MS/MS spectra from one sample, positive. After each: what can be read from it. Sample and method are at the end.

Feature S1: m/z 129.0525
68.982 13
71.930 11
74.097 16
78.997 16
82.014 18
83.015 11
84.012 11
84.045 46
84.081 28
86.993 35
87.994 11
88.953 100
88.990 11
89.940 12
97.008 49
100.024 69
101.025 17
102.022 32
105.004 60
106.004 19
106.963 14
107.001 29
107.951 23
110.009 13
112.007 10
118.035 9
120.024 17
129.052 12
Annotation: Small ions: 84.045 C4H6NO+. Retention 0.3 min.

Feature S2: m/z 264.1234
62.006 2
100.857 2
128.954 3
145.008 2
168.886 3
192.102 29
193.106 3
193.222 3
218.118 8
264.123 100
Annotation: The ion is C14H18NO4+. This scan alone may not settle the call. Estimated probability 0.92. Retention 0.3 min.
Peaks:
192.102 C11H14NO2+ (loss of C3H4O2)
218.118 C13H16NO2+ (loss of CH2O2)
264.123 C14H18NO4+ precursor

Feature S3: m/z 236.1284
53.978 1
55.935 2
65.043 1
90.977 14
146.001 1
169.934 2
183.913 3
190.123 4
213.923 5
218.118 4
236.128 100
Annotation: Tentative composition C13H18NO3+. The call may need more than this one scan. Retention 0.3 min.

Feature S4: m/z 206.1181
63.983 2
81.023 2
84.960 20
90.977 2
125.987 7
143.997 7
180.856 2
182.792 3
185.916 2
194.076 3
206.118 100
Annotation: The ion is C12H16NO2+. This ion alone may not settle the call. Retention 0.4 min.

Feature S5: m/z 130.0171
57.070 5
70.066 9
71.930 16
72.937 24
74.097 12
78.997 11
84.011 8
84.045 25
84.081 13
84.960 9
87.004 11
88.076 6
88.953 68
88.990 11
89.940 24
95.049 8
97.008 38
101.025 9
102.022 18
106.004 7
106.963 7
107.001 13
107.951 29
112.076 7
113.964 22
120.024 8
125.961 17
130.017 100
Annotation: Losses from the precursor: CO to 102.022, C2H7N to 84.960, CH2O2 to 84.011. Small ions: 95.049 C6H7O+. Retention 0.4 min.

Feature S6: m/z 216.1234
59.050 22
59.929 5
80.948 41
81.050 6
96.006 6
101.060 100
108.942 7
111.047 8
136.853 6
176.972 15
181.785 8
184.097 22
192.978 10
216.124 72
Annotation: [M+H]+ of C10H17NO4; best candidate, uncertain: 1-(4-methoxy-4-oxobutyl)pyrrolidine-2-carboxylic acid, COC(=O)CCCN1CCCC1C(=O)O. Likely class: Carboxylic acids and derivatives. Estimated probability 0.62. Retention 0.4 min.
Ranked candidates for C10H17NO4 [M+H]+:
1-(4-methoxy-4-oxobutyl)pyrrolidine-2-carboxylic acid, COC(=O)CCCN1CCCC1C(=O)O, p=62%
something else, p=38%
Peaks:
59.050 C3H7O+ (loss of C7H11NO3)
101.060 C5H9O2+ (loss of C5H9NO2)
184.097 C9H14NO3+ (loss of CH4O)
216.124 C10H18NO4+ precursor

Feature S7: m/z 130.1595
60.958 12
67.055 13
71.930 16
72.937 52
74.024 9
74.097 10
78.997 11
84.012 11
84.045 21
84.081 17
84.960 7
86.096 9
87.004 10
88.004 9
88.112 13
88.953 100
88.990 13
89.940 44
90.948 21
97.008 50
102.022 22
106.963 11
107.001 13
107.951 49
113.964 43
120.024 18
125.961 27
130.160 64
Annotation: Tentative composition C8H20N+. This scan alone may not settle the call. Much of the strong signal is not assigned to this ion. Retention 0.4 min.

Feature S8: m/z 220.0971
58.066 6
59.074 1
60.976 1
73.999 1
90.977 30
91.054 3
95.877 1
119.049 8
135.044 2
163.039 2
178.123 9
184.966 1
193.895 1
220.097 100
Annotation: Tentative composition C12H14NO3+. This scan alone may not settle the call. Retention 0.4 min.

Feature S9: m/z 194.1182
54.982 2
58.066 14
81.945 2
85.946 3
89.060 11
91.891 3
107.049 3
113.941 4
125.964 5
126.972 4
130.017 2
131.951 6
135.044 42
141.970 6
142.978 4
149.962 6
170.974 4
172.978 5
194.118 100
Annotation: Tentative composition C11H16NO2+. Estimated probability 0.66. Retention 0.5 min.
Ranked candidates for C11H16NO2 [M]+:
(3-carboxyphenyl)methyl-trimethylazanium, C[N+](C)(C)Cc1cccc(C(=O)O)c1, p=40%
(4-carboxyphenyl)methyl-trimethylazanium, C[N+](C)(C)Cc1ccc(C(=O)O)cc1, p=5%
something else, p=55%
Peaks:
58.066 C3H8N+ (loss of C8H8O2)
107.049 C7H7O+ (loss of C4H9NO)
135.044 C8H7O2+ (loss of C3H9N)
194.118 C11H16NO2+ precursor

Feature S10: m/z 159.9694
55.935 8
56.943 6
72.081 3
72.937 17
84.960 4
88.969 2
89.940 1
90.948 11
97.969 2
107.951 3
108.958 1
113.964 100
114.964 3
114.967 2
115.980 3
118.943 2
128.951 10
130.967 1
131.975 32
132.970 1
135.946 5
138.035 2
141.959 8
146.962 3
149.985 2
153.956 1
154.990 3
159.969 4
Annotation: Likely inorganic or metal-containing ion. Estimated probability 0.80. Retention 0.5 min.

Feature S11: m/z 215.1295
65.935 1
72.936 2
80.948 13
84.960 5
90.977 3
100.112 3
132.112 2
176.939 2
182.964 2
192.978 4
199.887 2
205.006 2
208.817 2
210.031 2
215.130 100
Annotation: Likely inorganic or metal-containing ion. Estimated probability 0.80. Retention 0.5 min.

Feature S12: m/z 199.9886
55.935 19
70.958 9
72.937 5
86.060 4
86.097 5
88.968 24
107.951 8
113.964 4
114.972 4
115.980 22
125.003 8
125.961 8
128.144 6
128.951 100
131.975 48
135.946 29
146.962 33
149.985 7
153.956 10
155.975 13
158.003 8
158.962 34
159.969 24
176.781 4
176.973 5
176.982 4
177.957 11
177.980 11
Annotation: Likely inorganic or metal-containing ion. Estimated probability 0.80. Retention 0.5 min.

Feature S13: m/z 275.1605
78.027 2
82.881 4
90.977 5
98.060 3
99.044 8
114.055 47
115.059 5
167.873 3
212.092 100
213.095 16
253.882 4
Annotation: Tentative formulas, best first: C12H23N2O5+, score 0.59. If right, neutral C12H22N2O5, [M+H]+. Under C12H23N2O5+: main product ions: 212.092 C10H14NO4+, 114.055 C5H8NO2+, 99.044 C5H7O2+. Retention 0.5 min.

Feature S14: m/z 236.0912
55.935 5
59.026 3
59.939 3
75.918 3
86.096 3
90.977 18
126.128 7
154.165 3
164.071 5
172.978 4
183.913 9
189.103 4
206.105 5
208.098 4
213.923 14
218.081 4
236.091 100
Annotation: Losses from the precursor: H2O to 218.081. Small ions: 86.096 C5H12N+. Retention 0.5 min.

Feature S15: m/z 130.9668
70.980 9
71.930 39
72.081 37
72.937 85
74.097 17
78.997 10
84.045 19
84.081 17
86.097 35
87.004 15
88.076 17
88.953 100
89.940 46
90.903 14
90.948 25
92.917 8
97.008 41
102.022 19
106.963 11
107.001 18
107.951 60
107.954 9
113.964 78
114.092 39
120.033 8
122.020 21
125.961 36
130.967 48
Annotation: Probably not a sample metabolite as such: iron adduct ion, FeC2H5NO2+. Estimated probability 0.97. Retention 0.5 min.

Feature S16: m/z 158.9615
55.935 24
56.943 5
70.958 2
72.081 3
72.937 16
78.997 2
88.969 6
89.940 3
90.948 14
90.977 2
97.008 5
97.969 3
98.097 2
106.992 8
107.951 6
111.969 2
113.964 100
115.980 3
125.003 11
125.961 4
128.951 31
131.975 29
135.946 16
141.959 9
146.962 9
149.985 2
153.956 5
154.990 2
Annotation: Likely inorganic or metal-containing ion. Estimated probability 0.80. Retention 0.5 min.

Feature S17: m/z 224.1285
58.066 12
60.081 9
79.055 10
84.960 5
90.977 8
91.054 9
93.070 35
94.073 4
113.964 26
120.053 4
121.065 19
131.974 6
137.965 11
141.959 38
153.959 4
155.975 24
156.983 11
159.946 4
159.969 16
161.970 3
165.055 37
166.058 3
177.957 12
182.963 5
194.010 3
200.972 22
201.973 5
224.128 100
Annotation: The ion is C12H18NO3+. Retention 0.6 min.

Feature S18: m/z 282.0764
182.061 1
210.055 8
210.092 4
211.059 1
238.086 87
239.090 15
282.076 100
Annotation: Likely formula C16H11NO4 ([M+H]+, ion C16H12NO4+). Estimated probability 0.82. Retention 0.6 min.
Peaks:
210.055 C13H8NO2+ (loss of C3H4O2)
210.092 C14H12NO+ (loss of C2O3)
238.086 C15H12NO2+ (loss of CO2)
282.076 C16H12NO4+ precursor

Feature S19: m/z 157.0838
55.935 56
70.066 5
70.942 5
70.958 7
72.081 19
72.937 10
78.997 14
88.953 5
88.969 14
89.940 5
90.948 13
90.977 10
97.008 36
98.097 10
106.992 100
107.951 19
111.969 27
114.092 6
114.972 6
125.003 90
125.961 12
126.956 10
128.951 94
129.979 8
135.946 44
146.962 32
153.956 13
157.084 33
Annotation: Tentative composition C6H14NaO3+. This ion alone may not settle the call. Much of the strong signal is not assigned to this ion. Retention 0.6 min.

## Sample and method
Instrument: Q Exactive
Run type: pooled QC
Data set: U19 T1000 Serum Untargeted Metabolomics
